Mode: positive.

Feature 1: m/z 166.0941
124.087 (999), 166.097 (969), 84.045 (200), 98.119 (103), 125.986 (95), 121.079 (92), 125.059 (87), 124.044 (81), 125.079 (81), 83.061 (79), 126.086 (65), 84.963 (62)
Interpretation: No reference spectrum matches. No formula scored well. Fragments with one fitting formula: 84.045 C4H6NO+, 83.061 C4H7N2+. Often a marker: 84.045 (glutamate or glutamine fragment); isomers are possible. It comes off at 7.2 min.

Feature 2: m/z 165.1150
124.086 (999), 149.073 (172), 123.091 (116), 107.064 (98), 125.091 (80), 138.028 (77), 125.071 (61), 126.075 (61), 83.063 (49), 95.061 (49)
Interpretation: Best ion formula, uncertain: C8H13N4+. It comes off at 7.3 min.
Annotated peaks: m/z 124.086 C6H10N3+ (loss of C2H3N) | m/z 123.091 C7H11N2+ (loss of CH2N2) | m/z 95.061 C5H7N2+ (loss of C3H6N2)

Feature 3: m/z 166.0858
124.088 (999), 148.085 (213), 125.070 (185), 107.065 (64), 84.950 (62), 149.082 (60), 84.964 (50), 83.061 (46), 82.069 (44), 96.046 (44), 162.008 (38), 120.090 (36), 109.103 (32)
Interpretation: Best ion formula, uncertain: C9H12NO2+. This scan alone may not settle the call. It comes off at 7.3 min.

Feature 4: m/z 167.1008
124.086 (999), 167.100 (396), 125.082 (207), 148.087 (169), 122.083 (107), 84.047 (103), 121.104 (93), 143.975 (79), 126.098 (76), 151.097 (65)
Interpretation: C8H12N3O+; most likely C8H11N3O as [M+H]+. No structure assigned. The selected precursor is its M+1 isotope peak. It comes off at 7.4 min.

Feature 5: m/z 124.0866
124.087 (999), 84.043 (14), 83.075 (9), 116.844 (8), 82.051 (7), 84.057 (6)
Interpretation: Ion formula C6H10N3+; adduct and structure open. This scan alone may not settle the call. It comes off at 7.4 min.

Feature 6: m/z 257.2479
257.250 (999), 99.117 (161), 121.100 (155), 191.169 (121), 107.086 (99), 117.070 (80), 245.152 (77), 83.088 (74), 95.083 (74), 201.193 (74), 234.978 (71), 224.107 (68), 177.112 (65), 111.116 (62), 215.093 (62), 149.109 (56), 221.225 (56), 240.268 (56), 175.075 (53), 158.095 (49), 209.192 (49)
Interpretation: Best ion formula, uncertain: C16H33O2+. It comes off at 7.5 min.

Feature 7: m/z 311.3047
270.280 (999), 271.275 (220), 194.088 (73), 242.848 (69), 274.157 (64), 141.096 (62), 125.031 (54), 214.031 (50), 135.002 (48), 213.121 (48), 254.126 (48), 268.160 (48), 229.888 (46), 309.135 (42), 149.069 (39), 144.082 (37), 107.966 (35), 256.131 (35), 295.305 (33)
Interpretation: Best ion formula, uncertain: C19H39N2O+. This scan alone may not settle the call. It comes off at 7.5 min.
Annotated peaks: m/z 271.275 C16H35N2O+ (loss of C3H4) | m/z 270.280 C17H36NO+ (loss of C2H3N)

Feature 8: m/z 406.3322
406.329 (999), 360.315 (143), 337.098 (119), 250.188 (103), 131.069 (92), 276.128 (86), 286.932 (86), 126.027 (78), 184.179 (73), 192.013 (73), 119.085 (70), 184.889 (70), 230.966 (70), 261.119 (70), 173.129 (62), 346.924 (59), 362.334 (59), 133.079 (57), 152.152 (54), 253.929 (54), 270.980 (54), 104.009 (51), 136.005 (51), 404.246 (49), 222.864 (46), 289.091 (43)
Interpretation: Best ion formula, uncertain: C25H44NO3+. This scan alone may not settle the call. It comes off at 7.6 min.

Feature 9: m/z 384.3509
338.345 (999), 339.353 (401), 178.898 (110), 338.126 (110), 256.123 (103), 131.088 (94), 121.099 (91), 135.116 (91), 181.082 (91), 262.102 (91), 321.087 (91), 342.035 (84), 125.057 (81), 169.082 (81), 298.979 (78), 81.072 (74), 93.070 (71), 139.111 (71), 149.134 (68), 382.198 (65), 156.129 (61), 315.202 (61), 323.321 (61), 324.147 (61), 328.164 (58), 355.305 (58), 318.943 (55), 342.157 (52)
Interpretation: Ion formula C23H46NO3+; adduct and structure open. This scan alone may not settle the call. It comes off at 7.6 min.

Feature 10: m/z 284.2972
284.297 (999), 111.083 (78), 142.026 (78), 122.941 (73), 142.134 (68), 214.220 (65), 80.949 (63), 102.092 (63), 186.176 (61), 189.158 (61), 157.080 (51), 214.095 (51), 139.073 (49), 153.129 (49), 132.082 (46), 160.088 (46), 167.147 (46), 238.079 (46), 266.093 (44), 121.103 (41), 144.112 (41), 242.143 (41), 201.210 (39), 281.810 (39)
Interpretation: Best ion formula, uncertain: C18H38NO+. This scan alone may not settle the call. It comes off at 7.6 min.

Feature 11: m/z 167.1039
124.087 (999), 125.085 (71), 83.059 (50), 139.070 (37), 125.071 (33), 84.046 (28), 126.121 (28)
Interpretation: Best ion formula, uncertain: C6H11N6+. It comes off at 7.6 min.

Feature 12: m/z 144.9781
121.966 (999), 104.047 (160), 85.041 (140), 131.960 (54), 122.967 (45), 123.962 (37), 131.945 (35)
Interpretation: Reads as inorganic or metal-containing ion. It comes off at 7.7 min.

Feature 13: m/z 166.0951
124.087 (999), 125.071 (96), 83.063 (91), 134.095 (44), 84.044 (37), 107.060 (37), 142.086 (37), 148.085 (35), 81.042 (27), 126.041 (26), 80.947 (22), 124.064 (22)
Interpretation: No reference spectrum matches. Ranked ion formulas (unconfirmed): C6H13N3NaO+ 0.10. It comes off at 7.7 min.

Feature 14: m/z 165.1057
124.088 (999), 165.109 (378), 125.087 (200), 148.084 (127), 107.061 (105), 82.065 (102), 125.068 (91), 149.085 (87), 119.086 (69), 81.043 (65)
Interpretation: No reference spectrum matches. No formula scored well. It comes off at 7.8 min.

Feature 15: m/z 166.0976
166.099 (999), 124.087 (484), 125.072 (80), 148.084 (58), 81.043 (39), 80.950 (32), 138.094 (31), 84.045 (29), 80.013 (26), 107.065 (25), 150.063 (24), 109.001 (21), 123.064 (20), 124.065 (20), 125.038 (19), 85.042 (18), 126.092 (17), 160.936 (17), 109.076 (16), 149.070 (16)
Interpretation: C8H12N3O+; most likely C8H11N3O as [M+H]+. No structure assigned. This scan alone may not settle the call. It comes off at 7.8 min.
Annotated peaks: m/z 166.099 precursor | m/z 125.072 C6H9N2O+ (loss of C2H3N) | m/z 124.087 C6H10N3+ (loss of C2H2O) | m/z 84.045 C4H6NO+ (loss of C4H6N2) | m/z 80.013 C4H2NO+ (loss of C4H10N2)
Chance of each structure for C8H11N3O [M+H]+: CC(=O)Nc1cnc(C)nc1C (in silico), p=0.05 | N-(2,5-dimethylpyrimidin-4-yl)acetamide, CC(=O)Nc1nc(C)ncc1C (in silico), p=0.05 | N-(4,6-dimethylpyrimidin-2-yl)acetamide, CC(=O)Nc1nc(C)cc(C)n1, p=0.04 | 1-(4,6-dimethyl-1,3,5-triazin-2-yl)propan-2-one, CC(=O)Cc1nc(C)nc(C)n1, p=0.04 | not listed, p=0.82

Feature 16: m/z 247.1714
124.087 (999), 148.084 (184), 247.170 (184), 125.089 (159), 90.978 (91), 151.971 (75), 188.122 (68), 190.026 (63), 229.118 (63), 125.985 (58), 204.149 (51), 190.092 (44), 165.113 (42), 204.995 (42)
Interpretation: Best ion formula, uncertain: C16H23O2+. This scan alone may not settle the call. It comes off at 7.9 min.

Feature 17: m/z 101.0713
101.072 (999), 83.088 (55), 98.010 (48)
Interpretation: Best ion formula, uncertain: C4H9N2O+. This scan alone may not settle the call. It comes off at 7.9 min.

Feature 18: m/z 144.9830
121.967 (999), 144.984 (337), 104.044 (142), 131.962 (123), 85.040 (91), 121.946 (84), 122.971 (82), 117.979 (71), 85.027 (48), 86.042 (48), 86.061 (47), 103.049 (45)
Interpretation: Reads as inorganic or metal-containing ion. It comes off at 8.1 min.

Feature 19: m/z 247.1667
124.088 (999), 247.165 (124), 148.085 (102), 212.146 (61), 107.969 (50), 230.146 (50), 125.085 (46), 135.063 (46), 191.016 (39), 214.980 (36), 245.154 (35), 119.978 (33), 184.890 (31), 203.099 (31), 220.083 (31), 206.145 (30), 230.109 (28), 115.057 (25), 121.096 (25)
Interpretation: Best ion formula, uncertain: C12H19N6+. This scan alone may not settle the call. It comes off at 8.1 min.
Annotated peaks: m/z 247.165 precursor | m/z 124.088 C6H10N3+ (loss of C6H9N3)

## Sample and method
Acquired on: impact
Sample metadata: method: C18 reverse phase, ESI positive, Maxis Impact HD; run type: blank
Project: Malawi Legume Study
